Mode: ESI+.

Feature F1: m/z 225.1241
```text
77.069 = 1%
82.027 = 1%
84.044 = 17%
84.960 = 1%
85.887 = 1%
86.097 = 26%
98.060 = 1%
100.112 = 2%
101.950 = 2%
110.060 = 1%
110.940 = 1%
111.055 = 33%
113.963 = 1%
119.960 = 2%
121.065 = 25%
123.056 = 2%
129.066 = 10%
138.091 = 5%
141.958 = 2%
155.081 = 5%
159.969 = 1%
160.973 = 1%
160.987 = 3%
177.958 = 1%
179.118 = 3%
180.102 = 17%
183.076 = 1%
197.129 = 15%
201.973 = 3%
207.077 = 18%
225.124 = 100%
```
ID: Best ion formula, uncertain: C11H17N2O3+. This scan alone may not settle the call. Estimated probability 0.86. Eluted at 308 s.
Peak formulas, by exact mass: 225.124 C11H17N2O3+ precursor | 197.129 C10H17N2O2+ (CO lost) | 180.102 C10H14NO2+ (CH3NO lost) | 179.118 C10H15N2O+ (CH2O2 lost) | 155.081 C7H11N2O2+ (C4H6O lost) | 138.091 C8H12NO+ (C3H5NO2 lost) | 129.066 C5H9N2O2+ (C6H8O lost) | 123.056 C6H7N2O+ | 121.065 C8H9O+ | 111.055 C5H7N2O+ | 100.112 C6H14N+ | 86.097 C5H12N+ | 84.044 C4H6NO+

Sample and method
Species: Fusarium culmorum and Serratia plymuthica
Acquired on: Q-Exactive
Preparation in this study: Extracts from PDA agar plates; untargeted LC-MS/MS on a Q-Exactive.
Sample: treatment: co-culture interaction zone; medium: PDA agar
Project: Fusarium - Serratia Interaction
Keywords: Fusarium, Serratia, Microbial Interaction, Non-targted Metabolomics
Accession: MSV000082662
